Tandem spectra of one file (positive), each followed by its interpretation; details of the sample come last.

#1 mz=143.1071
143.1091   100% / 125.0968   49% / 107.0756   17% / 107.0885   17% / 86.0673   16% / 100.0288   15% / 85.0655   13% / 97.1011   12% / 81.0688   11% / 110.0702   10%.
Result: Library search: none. No formula scored well. Mass differences fit H2O to 125.0968, CH2O2 to 97.1011. Low-mass fragments fit 97.1011 C7H13+. RT = 94 s

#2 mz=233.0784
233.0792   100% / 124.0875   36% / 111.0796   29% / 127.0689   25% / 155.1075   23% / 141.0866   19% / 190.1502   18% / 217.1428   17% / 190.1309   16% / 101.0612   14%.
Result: Ion formula probably C11H14NaO4+. This ion alone may not settle the call. RT = 94 s

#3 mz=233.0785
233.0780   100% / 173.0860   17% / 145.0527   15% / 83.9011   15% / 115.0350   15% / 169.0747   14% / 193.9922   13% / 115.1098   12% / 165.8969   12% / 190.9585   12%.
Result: Ion formula probably C11H14NaO4+. This ion alone may not settle the call. Some main peaks are unassigned, so the spectrum may be mixed. RT = 96 s

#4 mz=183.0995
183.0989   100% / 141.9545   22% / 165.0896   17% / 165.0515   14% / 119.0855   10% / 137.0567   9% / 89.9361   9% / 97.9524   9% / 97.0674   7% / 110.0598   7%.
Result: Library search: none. No formula scored well. Mass differences fit H2O to 165.0896, C2H6O to 137.0567. RT = 98 s

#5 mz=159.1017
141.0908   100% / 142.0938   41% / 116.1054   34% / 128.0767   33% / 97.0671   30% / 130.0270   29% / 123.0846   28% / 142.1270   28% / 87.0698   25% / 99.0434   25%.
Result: Ion formula probably C8H15O3+. Some main peaks are unassigned, so the spectrum may be mixed. RT = 100 s

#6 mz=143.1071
143.1062   100% = precursor / 107.0850   65% = C8H11+ / 124.9562   32% / 97.0994   29% = C7H13+ / 136.9563   23% / 85.0614   19% / 125.0982   19%.
Result: Ion C8H15O2+, likely [M+H]+ of C8H14O2; structure open. Estimated probability 0.73. RT = 104 s.
Chance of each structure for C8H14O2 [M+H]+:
- 0.10 2,2-dimethyloxepan-3-one, CC1(C)OCCCCC1=O
- 0.10 4-butyloxolan-2-one, CCCCC1COC(=O)C1
- 0.10 gamma-Octanolactone, CCCCC1CCC(=O)O1
- 0.70 none of these

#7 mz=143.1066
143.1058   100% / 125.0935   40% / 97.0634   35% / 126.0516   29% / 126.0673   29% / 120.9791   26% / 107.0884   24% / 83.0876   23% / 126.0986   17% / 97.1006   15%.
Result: Ion C8H15O2+, likely [M+H]+ of C8H14O2; structure open. RT = 106 s

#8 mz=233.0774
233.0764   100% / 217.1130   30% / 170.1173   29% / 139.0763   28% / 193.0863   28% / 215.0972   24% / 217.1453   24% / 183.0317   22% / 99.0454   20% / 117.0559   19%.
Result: Ion formula probably C11H14NaO4+. This ion alone may not settle the call. Some main peaks are unassigned, so the spectrum may be mixed. RT = 111 s

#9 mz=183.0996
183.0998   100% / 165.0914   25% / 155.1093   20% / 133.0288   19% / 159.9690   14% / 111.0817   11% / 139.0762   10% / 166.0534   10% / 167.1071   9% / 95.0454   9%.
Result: The ion is C10H15O3+. A better scan would help confirm this. RT = 112 s

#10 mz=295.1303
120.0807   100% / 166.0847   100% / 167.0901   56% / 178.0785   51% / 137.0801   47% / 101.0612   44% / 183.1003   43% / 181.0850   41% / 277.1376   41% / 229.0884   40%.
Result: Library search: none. Ranked ion formulas (unconfirmed): C11H23N2O5S+ (score 0.43, explains 82%); C14H19N2O5+ (score 0.28, explains 73%). RT = 113 s

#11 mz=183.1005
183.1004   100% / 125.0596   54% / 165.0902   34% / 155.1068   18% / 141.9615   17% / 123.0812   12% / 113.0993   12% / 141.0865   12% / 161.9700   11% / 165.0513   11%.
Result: Ion formula probably C10H15O3+. RT = 114 s

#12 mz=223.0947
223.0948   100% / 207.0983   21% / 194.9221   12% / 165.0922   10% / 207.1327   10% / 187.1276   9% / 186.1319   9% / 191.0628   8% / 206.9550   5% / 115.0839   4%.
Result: Ion formula probably C10H16NaO4+. A better scan would help confirm this. RT = 114 s

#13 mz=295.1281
166.0843   100% / 295.1284   91% = precursor / 120.0821   83% = C8H10N+ / 186.0867   33% / 183.0967   31% / 130.0496   22% = C5H8NO3+ / 86.0947   22% = C5H12N+ / 136.0804   20% / 123.0845   18% / 266.0677   18%.
Result: Ion C14H19N2O5+, likely [M+H]+ of C14H18N2O5; structure open. Likely class: Carboxylic acids and derivatives. Estimated probability 0.86. RT = 114 s.
Chance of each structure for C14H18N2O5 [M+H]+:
- 0.32 Glutamylphenylalanine, NC(CCC(=O)NC(Cc1ccccc1)C(=O)O)C(=O)O
- 0.68 none of these

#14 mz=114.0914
114.0929   100% = precursor / 97.0636   16% = C6H9O+ / 96.0804   10% = C6H10N+.
Result: Ion C6H12NO+, likely [M+H]+ of C6H11NO; structure open. A better scan would help confirm this. Estimated probability 0.84. RT = 115 s.
Chance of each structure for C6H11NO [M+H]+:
- 0.23 1-imino-4-methylpentan-3-one, CC(C)C(=O)CC=N
- 0.05 CCC(O)=CC(C)=N
- 0.72 none of these

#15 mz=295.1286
166.0863   100% = C9H12NO2+ / 295.1279   85% = precursor / 120.0824   39% = C8H10N+ / 278.1033   23% = C14H16NO5+ / 187.0886   22% = C11H11N2O+ / 181.0799   19% = C5H13N2O5+ / 167.0920   18% / 195.1395   16% = C12H19O2+ / 186.0943   16% / 156.0790   15%.
Result: Tentatively Glutamylphenylalanine, NC(CCC(=O)NC(Cc1ccccc1)C(=O)O)C(=O)O (C14H18N2O5, [M+H]+). Likely class: Carboxylic acids and derivatives. Estimated probability 0.56. RT = 118 s.
Chance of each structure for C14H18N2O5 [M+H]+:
- 0.56 Glutamylphenylalanine, NC(CCC(=O)NC(Cc1ccccc1)C(=O)O)C(=O)O
- 0.06 CC(=O)NC(CO)C(=O)NC(Cc1ccccc1)C(=O)O
- 0.06 4-amino-4-[(1-carboxy-2-phenylethyl)carbamoyl]butanoic acid, NC(CCC(=O)O)C(=O)NC(Cc1ccccc1)C(=O)O
- 0.32 none of these

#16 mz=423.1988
223.0943   100% / 225.1093   37% = C10H18NaO4+ / 291.0865   21% = C13H16NaO6+ / 224.0945   13% / 161.0567   9% = C8H10NaO2+ / 225.0765   9% = C11H13O5+ / 292.0963   8% / 421.1509   8% / 139.0407   8% = C7H7O3+ / 221.0785   7%.
Result: Ion formula probably C20H32NaO8+. Estimated probability 0.86. RT = 118 s

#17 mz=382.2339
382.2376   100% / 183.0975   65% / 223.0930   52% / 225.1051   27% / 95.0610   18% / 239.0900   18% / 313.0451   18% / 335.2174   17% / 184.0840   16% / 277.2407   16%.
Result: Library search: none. No formula scored well. Low-mass fragments fit 95.0610 C5H7N2+. RT = 119 s

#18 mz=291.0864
139.0393   100% = C7H7O3+ / 291.0866   64% = precursor / 123.0441   35% = C7H7O2+ / 207.0637   26% = C11H11O4+ / 165.0532   22% = C9H9O3+ / 147.0438   12% = C9H7O2+ / 161.0500   11% / 169.0496   10% = C8H9O4+ / 205.0790   10% / 207.0356   9%.
Result: Tentatively epicatechin, Oc1cc(O)c2c(c1)OC(c1ccc(O)c(O)c1)C(O)C2 or a related isomer (C15H14O6, [M+H]+). Likely class: Flavonoids. Estimated probability 0.52. RT = 123 s.
Chance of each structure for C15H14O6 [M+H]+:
- 0.24 epicatechin, Oc1cc(O)c2c(c1)OC(c1ccc(O)c(O)c1)C(O)C2
- 0.12 2-(2,3-dihydroxyphenyl)-3,4-dihydro-2H-chromene-3,5,7-triol, Oc1cc(O)c2c(c1)OC(c1cccc(O)c1O)C(O)C2
- 0.09 3`,4,4`,5,7-Pentahydroxyflavan, Oc1cc(O)c2c(c1)OC(c1ccc(O)c(O)c1)CC2O
- 0.04 O=C1C=CC(C2Oc3cc(O)cc(O)c3CC2O)CC1=O
- 0.04 2-(3,4-dihydroxyphenyl)-3,4-dihydro-2H-chromene-3,6,7-triol, Oc1ccc(C2Oc3cc(O)c(O)cc3CC2O)cc1O
- 0.47 none of these

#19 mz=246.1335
132.0284   100% = C4H6NO4+ / 246.1326   92% = precursor / 200.1261   33% = C10H18NO3+ / 86.0972   28% = C5H12N+ / 102.0566   11% = C4H8NO2+ / 229.1084   9% = C11H17O5+ / 133.0324   7% / 231.0689   6% / 219.0558   6% / 139.0456   6%.
Result: Ion C11H20NO5+, likely [M+H]+ of C11H19NO5; structure open. Likely class: Carboxylic acids and derivatives. Estimated probability 0.71. RT = 125 s

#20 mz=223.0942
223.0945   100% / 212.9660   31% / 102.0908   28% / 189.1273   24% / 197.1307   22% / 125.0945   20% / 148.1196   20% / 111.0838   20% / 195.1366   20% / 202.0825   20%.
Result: Ion formula probably C10H16NaO4+. This ion alone may not settle the call. RT = 125 s

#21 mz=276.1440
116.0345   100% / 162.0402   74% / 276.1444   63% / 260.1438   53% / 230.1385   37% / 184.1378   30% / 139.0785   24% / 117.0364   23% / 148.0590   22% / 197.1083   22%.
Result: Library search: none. No formula scored well. Mass differences fit CH2O2 to 230.1385. RT = 126 s

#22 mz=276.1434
162.0384   100% = C5H8NO5+ / 276.1440   58% = precursor / 116.0339   25% = C4H6NO3+ / 121.0979   21% / 197.1182   21% = C11H17O3+ / 230.1369   17% = C11H20NO4+ / 89.0226   16% = C3H5O3+ / 162.0744   15% = C6H12NO4+ / 239.1118   14% / 153.0931   14%.
Result: Ion formula probably C12H22NO6+. A better scan would help confirm this. Estimated probability 0.79. RT = 127 s.
Chance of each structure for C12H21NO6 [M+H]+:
- 0.14 2-(3-hydroxyheptanoylamino)pentanedioic acid, CCCCC(O)CC(=O)NC(CCC(=O)O)C(=O)O (in silico)
- 0.86 none of these

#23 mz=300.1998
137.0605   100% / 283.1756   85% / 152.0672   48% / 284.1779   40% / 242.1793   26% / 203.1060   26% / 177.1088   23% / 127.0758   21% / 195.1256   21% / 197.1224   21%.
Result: Ion formula probably C12H30NO7+. A better scan would help confirm this. RT = 128 s

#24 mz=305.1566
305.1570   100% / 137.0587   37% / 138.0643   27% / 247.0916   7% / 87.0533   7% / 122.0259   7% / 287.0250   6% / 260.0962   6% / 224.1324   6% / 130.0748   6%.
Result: Ion formula probably C12H26NaO7+. This ion alone may not settle the call. RT = 129 s

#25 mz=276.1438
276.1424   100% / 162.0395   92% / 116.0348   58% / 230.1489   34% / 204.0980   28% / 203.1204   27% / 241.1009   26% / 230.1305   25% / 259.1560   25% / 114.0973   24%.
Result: The ion is C12H22NO6+. A better scan would help confirm this. Some main peaks are unassigned, so the spectrum may be mixed. RT = 129 s

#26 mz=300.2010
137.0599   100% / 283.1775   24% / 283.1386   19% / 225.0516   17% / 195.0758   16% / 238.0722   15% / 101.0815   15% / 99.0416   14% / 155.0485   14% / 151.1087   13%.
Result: The ion is C12H30NO7+. A better scan would help confirm this. RT = 130 s

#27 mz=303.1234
137.0596   100% = C8H9O2+ / 138.0631   36% / 170.1154   12% / 122.0339   11% / 213.0928   10% = C14H13O2+ / 104.0742   9% / 284.1767   9% / 159.1187   8% = C12H15+ / 181.0403   8% / 251.1360   8%.
Result: Ion formula probably C17H19O5+. Estimated probability 0.79. RT = 132 s

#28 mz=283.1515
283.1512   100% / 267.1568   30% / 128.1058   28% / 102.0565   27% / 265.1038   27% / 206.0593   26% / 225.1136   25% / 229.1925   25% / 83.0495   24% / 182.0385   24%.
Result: Ion formula probably C15H23O5+. A better scan would help confirm this. Some main peaks are unassigned, so the spectrum may be mixed. RT = 133 s

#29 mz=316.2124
316.2123   100% = precursor / 102.0917   25% = C5H12NO+ / 123.1176   6% = C9H15+ / 124.1205   3% / 184.1700   3% = C11H22NO+ / 128.1061   3% = C7H14NO+ / 197.0773   2% / 263.0912   2% / 103.0962   2% / 255.1553   2%.
Result: Ion C16H30NO5+, likely [M+H]+ of C16H29NO5; structure open. A better scan would help confirm this. Estimated probability 0.84. RT = 133 s.
Chance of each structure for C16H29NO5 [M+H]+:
- 0.09 COC(=O)CCC(=O)OCCN1C(C)(C)CC(O)CC1(C)C
- 0.03 CC1(C)CC(OC(=O)CCCC(=O)O)CC(C)(C)N1CCO (in silico)
- 0.88 none of these

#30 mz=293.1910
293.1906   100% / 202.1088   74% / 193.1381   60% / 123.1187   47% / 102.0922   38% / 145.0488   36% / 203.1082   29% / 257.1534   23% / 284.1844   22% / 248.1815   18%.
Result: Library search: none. No formula scored well. Low-mass fragments fit 123.1187 C9H15+. RT = 136 s

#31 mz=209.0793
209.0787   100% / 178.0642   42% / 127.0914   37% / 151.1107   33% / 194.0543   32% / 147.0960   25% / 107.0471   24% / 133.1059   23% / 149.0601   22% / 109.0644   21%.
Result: Ion formula probably C11H13O4+. A better scan would help confirm this. Some main peaks are unassigned, so the spectrum may be mixed. RT = 138 s

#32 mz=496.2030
251.1243   100% / 185.0808   54% = C9H13O4+ / 227.0887   26% / 267.1173   19% / 267.1568   19% = C15H23O4+ / 281.1004   18% / 133.0496   18% = C5H9O4+ / 317.1294   17% / 223.0535   16% / 460.2929   16%.
Result: Ion formula probably C20H34NO13+. A better scan would help confirm this. Estimated probability 0.89. RT = 139 s

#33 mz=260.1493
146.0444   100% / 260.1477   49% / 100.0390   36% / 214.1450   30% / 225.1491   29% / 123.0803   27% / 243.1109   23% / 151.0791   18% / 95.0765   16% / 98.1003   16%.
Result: Ion formula probably C12H22NO5+. RT = 142 s

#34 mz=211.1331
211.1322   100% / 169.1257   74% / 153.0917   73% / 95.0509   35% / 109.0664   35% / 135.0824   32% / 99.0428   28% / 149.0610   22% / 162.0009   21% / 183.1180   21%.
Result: Ion formula probably C12H19O3+. RT = 143 s

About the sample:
Sample origin: Homo sapiens
Instrument: maXis
Preparation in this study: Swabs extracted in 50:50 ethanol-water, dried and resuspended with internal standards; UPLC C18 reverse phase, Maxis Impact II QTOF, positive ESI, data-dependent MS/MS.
Sample: material: skin swab, upper back; clinical group: healthy; method: reverse phase C18, positive ESI, Maxis Impact II; time: Week 8
Data set: Lululemon clothes study
Tags: clothes, beauty
